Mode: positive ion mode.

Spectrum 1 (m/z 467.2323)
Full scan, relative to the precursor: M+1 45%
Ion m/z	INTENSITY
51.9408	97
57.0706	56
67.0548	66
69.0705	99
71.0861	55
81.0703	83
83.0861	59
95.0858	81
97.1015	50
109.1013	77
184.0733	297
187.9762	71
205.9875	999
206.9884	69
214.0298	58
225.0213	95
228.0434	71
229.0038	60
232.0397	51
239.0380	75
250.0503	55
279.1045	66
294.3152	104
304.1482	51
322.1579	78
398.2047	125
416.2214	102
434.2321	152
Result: Fragments with one fitting formula: 109.1013 C8H13+, 97.1015 C7H13+, 95.0858 C7H11+, 83.0861 C6H11+, 81.0703 C6H9+, 71.0861 C5H11+, 69.0705 C5H9+, 67.0548 C5H7+, 57.0706 C4H9+. tR 808 s. CE 30.

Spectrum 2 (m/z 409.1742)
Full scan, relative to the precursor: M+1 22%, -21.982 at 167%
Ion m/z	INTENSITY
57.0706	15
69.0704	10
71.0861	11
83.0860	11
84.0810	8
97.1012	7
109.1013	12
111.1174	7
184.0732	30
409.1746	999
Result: Fragments with one fitting formula: 111.1174 C8H15+, 109.1013 C8H13+, 97.1012 C7H13+, 84.0810 C5H10N+, 83.0860 C6H11+, 71.0861 C5H11+, 69.0704 C5H9+. tR 809 s. CE 30.

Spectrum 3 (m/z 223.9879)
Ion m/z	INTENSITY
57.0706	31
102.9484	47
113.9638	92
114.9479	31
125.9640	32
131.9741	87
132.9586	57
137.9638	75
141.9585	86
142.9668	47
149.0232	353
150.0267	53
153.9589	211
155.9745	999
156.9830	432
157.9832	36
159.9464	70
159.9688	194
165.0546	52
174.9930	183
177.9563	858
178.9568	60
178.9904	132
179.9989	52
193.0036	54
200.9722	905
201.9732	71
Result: Likely inorganic or metal-containing ion. Confidence 0.80. tR 804 s. CE 30.

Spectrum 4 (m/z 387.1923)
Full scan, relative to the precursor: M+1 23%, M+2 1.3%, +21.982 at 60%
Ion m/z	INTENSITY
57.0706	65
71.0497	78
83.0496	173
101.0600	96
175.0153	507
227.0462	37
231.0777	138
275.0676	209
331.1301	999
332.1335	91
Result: Best ion formula, uncertain: C21H27N2O5+. Confidence 0.75. tR 809 s. CE 30.
Fragment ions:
57.0706 = C4H9+
71.0497 = C4H7O+
83.0496 = C5H7O+
101.0600 = C5H9O2+
231.0777 = C12H11N2O3+
275.0676 = C13H11N2O5+
331.1301 = C17H19N2O5+ (loss of C4H8)

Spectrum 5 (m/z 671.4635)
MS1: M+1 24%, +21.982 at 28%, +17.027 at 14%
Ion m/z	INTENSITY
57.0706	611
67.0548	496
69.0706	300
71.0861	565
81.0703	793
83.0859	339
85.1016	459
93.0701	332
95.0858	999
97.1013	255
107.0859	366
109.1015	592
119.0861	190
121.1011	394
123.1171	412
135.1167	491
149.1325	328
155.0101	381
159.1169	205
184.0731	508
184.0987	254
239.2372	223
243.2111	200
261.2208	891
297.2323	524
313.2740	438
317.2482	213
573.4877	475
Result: Mass differences fit H3PO4 to 573.4877. Fragments with one fitting formula: 159.1169 C12H15+, 149.1325 C11H17+, 135.1167 C10H15+, 123.1171 C9H15+, 121.1011 C9H13+, 119.0861 C9H11+, 109.1015 C8H13+, 107.0859 C8H11+, 97.1013 C7H13+, 95.0858 C7H11+, 93.0701 C7H9+, 85.1016 C6H13+, 83.0859 C6H11+, 81.0703 C6H9+, 71.0861 C5H11+, 69.0706 C5H9+, 67.0548 C5H7+. tR 807 s. CE 30.

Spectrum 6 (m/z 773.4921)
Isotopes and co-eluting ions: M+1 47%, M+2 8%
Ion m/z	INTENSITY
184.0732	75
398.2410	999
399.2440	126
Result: Tentatively CC(C)(C)C(=O)Nc1cc(NC(=O)C(C)(C)C)cc(NC(=O)C(C)(C)C)c1 (C21H33N3O3, [2M+Na]+). This ion alone may not settle the call. Confidence 0.70. tR 808 s. CE 30.
Fragment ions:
184.0732 = C10H11NNaO+

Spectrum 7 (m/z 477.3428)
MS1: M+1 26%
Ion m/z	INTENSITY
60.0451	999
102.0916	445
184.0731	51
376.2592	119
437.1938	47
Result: Ranked ion formulas (unconfirmed): C26H45N4O4+ (score 0.67, explains 87%). Top candidate: [M+H]+ of C26H44N4O4. If C26H45N4O4+: peaks explained: 376.2592 C21H34N3O3+, 102.0916 C5H12NO+, 60.0451 C2H6NO+. tR 808 s. CE 30.

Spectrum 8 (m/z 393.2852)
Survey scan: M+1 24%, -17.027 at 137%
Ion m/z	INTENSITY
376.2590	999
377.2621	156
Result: Best ion formula, uncertain: C21H37N4O3+. Confidence 0.68. tR 807 s. CE 30.
Candidates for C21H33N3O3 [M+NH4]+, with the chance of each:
CC(C)(C)C(=O)Nc1cc(NC(=O)C(C)(C)C)cc(NC(=O)C(C)(C)C)c1 (30%)
CC(C)(C)C(=O)Nc1ccc(NC(=O)C(C)(C)C)c(NC(=O)C(C)(C)C)c1 (5%)
other (65%)
Fragment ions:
376.2590 = C21H34N3O3+ (loss of NH3)

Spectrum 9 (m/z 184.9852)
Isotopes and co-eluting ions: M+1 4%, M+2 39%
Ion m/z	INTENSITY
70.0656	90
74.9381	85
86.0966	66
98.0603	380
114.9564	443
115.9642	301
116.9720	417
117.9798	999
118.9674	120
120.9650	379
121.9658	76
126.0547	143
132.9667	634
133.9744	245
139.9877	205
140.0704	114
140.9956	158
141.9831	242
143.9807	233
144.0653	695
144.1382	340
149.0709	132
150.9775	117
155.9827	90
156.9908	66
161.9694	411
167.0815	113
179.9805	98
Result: Likely inorganic or metal-containing ion. Confidence 0.80. tR 806 s. CE 30.

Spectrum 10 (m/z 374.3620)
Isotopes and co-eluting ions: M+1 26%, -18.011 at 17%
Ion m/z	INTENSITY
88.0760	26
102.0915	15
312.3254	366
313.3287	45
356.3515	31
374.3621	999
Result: Ion formula C22H48NO3+; adduct and structure open. tR 803 s. CE 30.

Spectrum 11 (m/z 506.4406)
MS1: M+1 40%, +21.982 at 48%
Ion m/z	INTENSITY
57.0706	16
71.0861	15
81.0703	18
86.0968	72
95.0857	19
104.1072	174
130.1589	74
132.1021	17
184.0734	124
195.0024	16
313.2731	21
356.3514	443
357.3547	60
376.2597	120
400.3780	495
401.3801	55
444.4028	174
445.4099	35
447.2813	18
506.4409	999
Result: Best ion formula, uncertain: C28H60NO6+. tR 806 s. CE 30.

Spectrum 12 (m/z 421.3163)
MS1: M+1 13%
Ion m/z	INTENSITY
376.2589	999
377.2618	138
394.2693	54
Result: Best ion formula, uncertain: C23H41N4O3+. Confidence 0.51. tR 806 s. CE 30.
Fragment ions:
376.2589 = C21H34N3O3+ (loss of C2H7N)

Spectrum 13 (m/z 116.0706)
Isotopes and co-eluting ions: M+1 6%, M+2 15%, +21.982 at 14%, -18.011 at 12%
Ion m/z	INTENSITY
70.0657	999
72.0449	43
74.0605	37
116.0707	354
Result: [M+H]+ of C5H9NO2; a weak lead is Proline, O=C(O)C1CCCN1 or something close to it. Likely class: Carboxylic acids and derivatives. Confidence 0.62. tR 809 s. CE 30.
Candidates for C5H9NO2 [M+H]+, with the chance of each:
Proline, O=C(O)C1CCCN1 (45%)
other (55%)
Fragment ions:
70.0657 = C4H8N+ (loss of CH2O2)
72.0449 = C3H6NO+ (loss of C2H4O)
116.0707 = C5H10NO2+ precursor

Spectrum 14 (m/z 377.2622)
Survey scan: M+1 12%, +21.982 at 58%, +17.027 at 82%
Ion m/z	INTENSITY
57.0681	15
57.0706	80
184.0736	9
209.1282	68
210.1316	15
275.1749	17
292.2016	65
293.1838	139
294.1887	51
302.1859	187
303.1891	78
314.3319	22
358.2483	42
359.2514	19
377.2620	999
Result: [M+H]+ of C21H33N3O3, probably CC(C)(C)C(=O)Nc1cc(NC(=O)C(C)(C)C)cc(NC(=O)C(C)(C)C)c1. What was isolated is the M+1 isotope of that ion. Confidence 0.72. tR 807 s. CE 30.

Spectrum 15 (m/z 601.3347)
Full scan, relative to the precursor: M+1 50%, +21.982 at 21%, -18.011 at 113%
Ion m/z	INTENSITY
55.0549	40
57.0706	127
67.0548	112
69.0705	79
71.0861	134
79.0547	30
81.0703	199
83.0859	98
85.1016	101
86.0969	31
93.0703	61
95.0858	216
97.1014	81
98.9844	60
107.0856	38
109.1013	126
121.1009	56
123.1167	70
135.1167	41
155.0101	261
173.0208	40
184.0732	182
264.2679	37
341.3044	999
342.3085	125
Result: Likely the lipid LPI 18:0 (C27H53O12P, [M+H]+). Confidence 0.74. tR 808 s. CE 30.
Fragment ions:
57.0706 = C4H9+
67.0548 = C5H7+
69.0705 = C5H9+
71.0861 = C5H11+
81.0703 = C6H9+
83.0859 = C6H11+
85.1016 = C6H13+
93.0703 = C7H9+
95.0858 = C7H11+
97.1014 = C7H13+
98.9844 = H4O4P+
109.1013 = C8H13+
121.1009 = C9H13+
123.1167 = C9H15+
135.1167 = C10H15+
155.0101 = C3H8O5P+
184.0732 = C9H12O4+•
341.3044 = C21H41O3+

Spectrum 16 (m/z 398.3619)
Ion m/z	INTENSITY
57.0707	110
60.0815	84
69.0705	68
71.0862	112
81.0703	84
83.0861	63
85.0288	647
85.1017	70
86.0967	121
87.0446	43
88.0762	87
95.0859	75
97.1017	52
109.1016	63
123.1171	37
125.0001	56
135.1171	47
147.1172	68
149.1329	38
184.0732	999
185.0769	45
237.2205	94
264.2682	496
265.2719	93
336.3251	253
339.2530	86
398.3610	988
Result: Fragments with one fitting formula: 147.1172 C11H15+, 109.1016 C8H13+, 97.1017 C7H13+, 95.0859 C7H11+, 88.0762 C4H10NO+, 86.0967 C5H12N+, 85.1017 C6H13+, 85.0288 C4H5O2+, 83.0861 C6H11+, 81.0703 C6H9+, 71.0862 C5H11+, 69.0705 C5H9+. The spectrum may be mixed. tR 803 s. CE 30.

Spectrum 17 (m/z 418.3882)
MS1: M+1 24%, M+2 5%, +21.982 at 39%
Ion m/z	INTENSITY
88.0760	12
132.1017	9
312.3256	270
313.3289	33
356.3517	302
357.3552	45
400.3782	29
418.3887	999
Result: [M+H]+ of C24H51NO4; a weak lead is CCCCCCCCCCCCCCCCN(CCOCCO)CCOCCO or something close to it. Confidence 0.66. tR 804 s. CE 30.
Candidates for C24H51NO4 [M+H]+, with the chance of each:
CCCCCCCCCCCCCCCCN(CCOCCO)CCOCCO (66%)
other (34%)
Fragment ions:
88.0760 = C4H10NO+
312.3256 = C20H42NO+
356.3517 = C22H46NO2+ (loss of C2H6O2)
400.3782 = C24H50NO3+ (loss of H2O)
418.3887 = C24H52NO4+ precursor

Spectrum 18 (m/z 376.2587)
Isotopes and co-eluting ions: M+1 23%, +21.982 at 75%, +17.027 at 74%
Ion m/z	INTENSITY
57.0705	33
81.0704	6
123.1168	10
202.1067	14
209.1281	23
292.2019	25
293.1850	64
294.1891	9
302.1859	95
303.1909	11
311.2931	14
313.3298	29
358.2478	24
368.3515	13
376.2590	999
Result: [M+H]+ of C21H33N3O3, probably CC(C)(C)C(=O)Nc1cc(NC(=O)C(C)(C)C)cc(NC(=O)C(C)(C)C)c1. Confidence 0.74. tR 808 s. CE 30.
Candidates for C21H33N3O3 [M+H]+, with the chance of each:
CC(C)(C)C(=O)Nc1cc(NC(=O)C(C)(C)C)cc(NC(=O)C(C)(C)C)c1 (74%)
other (26%)
Fragment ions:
57.0705 = C4H9+
81.0704 = C6H9+
123.1168 = C9H15+
209.1281 = C11H17N2O2+
292.2019 = C16H26N3O2+ (loss of C5H8O)
302.1859 = C17H24N3O2+ (loss of C4H10O)
376.2590 = C21H34N3O3+ precursor

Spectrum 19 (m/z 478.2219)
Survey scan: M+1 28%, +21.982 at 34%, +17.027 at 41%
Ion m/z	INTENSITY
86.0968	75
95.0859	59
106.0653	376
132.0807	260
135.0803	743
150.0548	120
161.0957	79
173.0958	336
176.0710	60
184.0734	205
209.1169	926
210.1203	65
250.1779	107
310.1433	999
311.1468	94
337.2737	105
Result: Ranked ion formulas (unconfirmed): C28H32NO6+ (score 0.83, explains 82%). Top candidate: [M+H]+ of C28H31NO6. If C28H32NO6+: main product ions: 310.1433 C19H20NO3+, 209.1169 C12H17O3+, 176.0710 C10H10NO2+, 173.0958 C12H13O+, 161.0957 C11H13O+, 150.0548 C8H8NO2+, 135.0803 C9H11O+, 132.0807 C9H10N+, 106.0653 C7H8N+, 95.0859 C7H11+, 86.0968 C5H12N+. tR 803 s. CE 30.

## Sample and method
Organism or sample type: Mus musculus
Acquired on: Thermo Q Exactive Orbitrap
Study design: Mice underwent unilateral renal ischemia-reperfusion (UIR) or sham surgery, then received FG4592 or vehicle daily for 18 days. Kidney metabolomes at day 21 were compared to study the AKI to CKD transition and the effect of FG4592.
Sample: strain: C57BL/6; material: kidney; method: positive mode; time: day 21 after surgery; treatment: unilateral ischemia-reperfusion (UIR)
Study: The metabolomic resetting effect of FG4592 in AKI to CKD transition-day 21
